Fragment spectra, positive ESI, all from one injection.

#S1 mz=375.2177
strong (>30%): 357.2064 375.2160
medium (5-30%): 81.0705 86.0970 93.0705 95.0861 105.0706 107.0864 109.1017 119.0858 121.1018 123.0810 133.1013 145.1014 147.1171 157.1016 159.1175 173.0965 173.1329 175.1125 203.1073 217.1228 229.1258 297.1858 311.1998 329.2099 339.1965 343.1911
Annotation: Mass differences fit CH4O to 343.1911, 2 H2O to 339.1965. By mass alone: 159.1175 C12H15+, 133.1013 C10H13+, 121.1018 C9H13+, 119.0858 C9H11+, 107.0864 C8H11+, 105.0706 C8H9+, 95.0861 C7H11+, 86.0970 C5H12N+. Commonly read as 86.0970 (leucine or isoleucine immonium), though other structures fit. Retention time: 302 s.

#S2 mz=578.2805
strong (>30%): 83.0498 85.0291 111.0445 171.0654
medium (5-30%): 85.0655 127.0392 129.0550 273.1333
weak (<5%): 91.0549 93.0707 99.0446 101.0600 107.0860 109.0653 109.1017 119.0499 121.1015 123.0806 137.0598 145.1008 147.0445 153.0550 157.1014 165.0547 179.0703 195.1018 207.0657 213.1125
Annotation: Main product ions: 171.0654 C8H11O4+, 111.0445 C6H7O2+, 85.0291 C4H5O2+, 83.0498 C5H7O+. C26H44NO13+; most likely C26H40O13 as [M+NH4]+. No structure assigned. (p = 0.87). Retention time: 307 s.

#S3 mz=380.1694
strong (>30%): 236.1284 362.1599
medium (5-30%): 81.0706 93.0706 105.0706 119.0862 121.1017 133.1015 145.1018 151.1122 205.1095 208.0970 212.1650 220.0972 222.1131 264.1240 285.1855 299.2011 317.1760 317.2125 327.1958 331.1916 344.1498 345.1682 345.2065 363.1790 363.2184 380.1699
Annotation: Mass differences fit H2O to 362.1599, 2 H2O to 344.1498. Tentative formulas, best first: C19H26NO7+ (71% of fragment height); C17H27NNaO7+ (67% of fragment height). Top candidate: [M+H]+ of C19H25NO7. If C19H26NO7+: assigned ions: 362.1599 C19H24NO6+, 344.1498 C19H22NO5+, 236.1284 C13H18NO3+, 208.0970 C11H14NO3+. Retention time: 307 s.

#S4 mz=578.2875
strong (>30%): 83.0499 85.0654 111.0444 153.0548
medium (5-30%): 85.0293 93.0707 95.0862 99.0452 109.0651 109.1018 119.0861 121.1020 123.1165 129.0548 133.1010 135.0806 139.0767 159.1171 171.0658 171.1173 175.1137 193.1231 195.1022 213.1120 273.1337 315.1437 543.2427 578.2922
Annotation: By mass alone: 171.1173 C13H15+, 159.1171 C12H15+, 109.1018 C8H13+, 99.0452 C5H7O2+, 95.0862 C7H11+, 93.0707 C7H9+, 85.0654 C5H9O+, 83.0499 C5H7O+. Tentative formulas, best first: C30H45NO8P+ (100% of fragment height). Retention time: 315 s.

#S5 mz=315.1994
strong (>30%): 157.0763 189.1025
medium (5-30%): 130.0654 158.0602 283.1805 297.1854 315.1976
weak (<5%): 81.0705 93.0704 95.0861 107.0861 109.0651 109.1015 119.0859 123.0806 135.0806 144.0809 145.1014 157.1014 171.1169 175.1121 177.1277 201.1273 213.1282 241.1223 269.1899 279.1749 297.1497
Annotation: Unknown. Retention time: 315 s.

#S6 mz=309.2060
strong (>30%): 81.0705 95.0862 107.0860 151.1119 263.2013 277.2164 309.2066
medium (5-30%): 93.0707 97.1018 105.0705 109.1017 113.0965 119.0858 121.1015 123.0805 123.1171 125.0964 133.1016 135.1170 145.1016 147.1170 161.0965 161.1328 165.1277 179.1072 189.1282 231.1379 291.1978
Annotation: Mass differences fit CH2O2 to 263.2013. Composition C18H29O4+; not identified further. (p = 1.00). Retention time: 317 s.

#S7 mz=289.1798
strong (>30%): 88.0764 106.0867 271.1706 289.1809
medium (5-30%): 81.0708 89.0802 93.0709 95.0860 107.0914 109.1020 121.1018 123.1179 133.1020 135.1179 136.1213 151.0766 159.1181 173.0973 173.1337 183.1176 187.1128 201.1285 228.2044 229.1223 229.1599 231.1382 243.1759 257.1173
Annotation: Mass differences fit H2O to 271.1706, CH2O2 to 243.1759, C2H4O2 to 229.1599. Fragment formulas: 271.1706 C18H23O2+, 243.1759 C17H23O+, 229.1223 C15H17O2+, 95.0860 C7H11+. Tentative composition C18H25O3+. (p = 0.67). Retention time: 318 s.

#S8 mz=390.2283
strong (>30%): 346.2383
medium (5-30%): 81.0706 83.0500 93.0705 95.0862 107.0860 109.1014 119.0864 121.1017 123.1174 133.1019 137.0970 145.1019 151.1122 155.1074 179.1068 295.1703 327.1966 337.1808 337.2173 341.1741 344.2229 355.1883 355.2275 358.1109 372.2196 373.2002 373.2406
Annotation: Mass differences fit H2O to 372.2196, CO2 to 346.2383, CH2O2 to 344.2229. Tentative composition C22H32NO5+. This ion alone may not settle the call. (p = 0.60). Retention time: 322 s.

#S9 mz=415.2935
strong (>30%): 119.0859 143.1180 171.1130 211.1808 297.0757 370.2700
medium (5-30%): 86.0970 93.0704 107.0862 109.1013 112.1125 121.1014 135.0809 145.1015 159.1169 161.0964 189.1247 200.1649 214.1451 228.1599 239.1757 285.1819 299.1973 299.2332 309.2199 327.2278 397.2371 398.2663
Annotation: Tentative formulas, best first: C20H39N4O5+ (93% of fragment height). Top candidate: [M+H]+ of C20H38N4O5. If C20H39N4O5+: assigned ions: 370.2700 C19H36N3O4+, 171.1130 C8H15N2O2+, 143.1180 C7H15N2O+, 119.0859 C9H11+. Retention time: 323 s.

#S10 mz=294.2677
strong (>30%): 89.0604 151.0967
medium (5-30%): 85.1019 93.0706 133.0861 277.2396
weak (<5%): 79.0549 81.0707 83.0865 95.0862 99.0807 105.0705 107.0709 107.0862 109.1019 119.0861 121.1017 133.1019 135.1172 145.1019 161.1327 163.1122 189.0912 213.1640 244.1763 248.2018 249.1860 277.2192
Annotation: By mass alone: 93.0706 C7H9+, 89.0604 C4H9O2+, 85.1019 C6H13+. Commonly read as 89.0604 (polyethylene glycol unit), though other structures fit. Retention time: 340 s.

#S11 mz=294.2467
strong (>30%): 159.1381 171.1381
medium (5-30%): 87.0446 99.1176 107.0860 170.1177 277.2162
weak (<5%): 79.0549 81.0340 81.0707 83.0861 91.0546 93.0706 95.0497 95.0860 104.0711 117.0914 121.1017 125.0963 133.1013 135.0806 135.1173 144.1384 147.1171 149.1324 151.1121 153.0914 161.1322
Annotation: By mass alone: 87.0446 C4H7O2+. Retention time: 349 s.

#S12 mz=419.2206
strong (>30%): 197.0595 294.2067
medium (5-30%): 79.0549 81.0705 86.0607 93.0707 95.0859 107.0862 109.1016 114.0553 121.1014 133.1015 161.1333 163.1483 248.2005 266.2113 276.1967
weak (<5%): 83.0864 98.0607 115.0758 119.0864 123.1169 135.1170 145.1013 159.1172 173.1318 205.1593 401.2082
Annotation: By mass alone: 121.1014 C9H13+, 114.0553 C5H8NO2+, 109.1016 C8H13+, 107.0862 C8H11+, 93.0707 C7H9+, 86.0607 C4H8NO+, 81.0705 C6H9+, 79.0549 C6H7+. Tentative formulas, best first: C19H35N2O6S+ (100% of fragment height). Retention time: 357 s.

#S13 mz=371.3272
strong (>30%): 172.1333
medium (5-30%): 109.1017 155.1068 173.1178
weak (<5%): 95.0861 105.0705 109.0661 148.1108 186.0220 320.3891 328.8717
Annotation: By mass alone: 109.1017 C8H13+. Tentative formulas, best first: C21H43N2O3+ (90% of fragment height). Retention time: 362 s.

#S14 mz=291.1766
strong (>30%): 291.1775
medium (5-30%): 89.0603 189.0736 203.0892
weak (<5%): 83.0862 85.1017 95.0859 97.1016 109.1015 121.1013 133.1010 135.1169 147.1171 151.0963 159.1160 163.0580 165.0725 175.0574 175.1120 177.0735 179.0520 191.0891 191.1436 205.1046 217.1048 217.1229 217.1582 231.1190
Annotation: Tentative composition C18H27OS+. A better scan would help confirm this. (p = 0.80). Retention time: 365 s.

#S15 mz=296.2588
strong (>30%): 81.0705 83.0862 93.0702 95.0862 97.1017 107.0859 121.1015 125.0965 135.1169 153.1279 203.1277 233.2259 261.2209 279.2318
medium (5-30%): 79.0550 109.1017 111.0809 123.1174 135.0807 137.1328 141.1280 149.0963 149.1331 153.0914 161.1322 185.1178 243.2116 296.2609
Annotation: Composition C18H34NO2+; not identified further. (p = 0.97). Retention time: 367 s.

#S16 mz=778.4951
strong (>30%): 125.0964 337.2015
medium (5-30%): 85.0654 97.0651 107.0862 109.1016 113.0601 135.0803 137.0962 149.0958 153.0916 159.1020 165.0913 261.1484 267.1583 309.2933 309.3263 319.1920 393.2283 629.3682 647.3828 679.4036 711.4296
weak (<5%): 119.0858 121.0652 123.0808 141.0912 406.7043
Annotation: By mass alone: 109.1016 C8H13+, 107.0862 C8H11+, 85.0654 C5H9O+. Retention time: 418 s.

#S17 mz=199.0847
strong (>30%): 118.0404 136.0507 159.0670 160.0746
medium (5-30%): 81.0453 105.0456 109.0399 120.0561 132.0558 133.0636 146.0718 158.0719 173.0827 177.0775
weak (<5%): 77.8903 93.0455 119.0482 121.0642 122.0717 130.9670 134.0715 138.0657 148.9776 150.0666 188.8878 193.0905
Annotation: By mass alone: 132.0558 C7H6N3+, 109.0399 C5H5N2O+, 81.0453 C4H5N2+. Retention time: 682 s.

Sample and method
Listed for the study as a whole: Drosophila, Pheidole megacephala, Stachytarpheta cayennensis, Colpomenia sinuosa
Acquired on: Q Exactive
Material: seawater dissolved organic matter
Method: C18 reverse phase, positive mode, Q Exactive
Extract: methanol (100%)
Latitude and longitude as deposited: 21.64 N, 158.06 W
Data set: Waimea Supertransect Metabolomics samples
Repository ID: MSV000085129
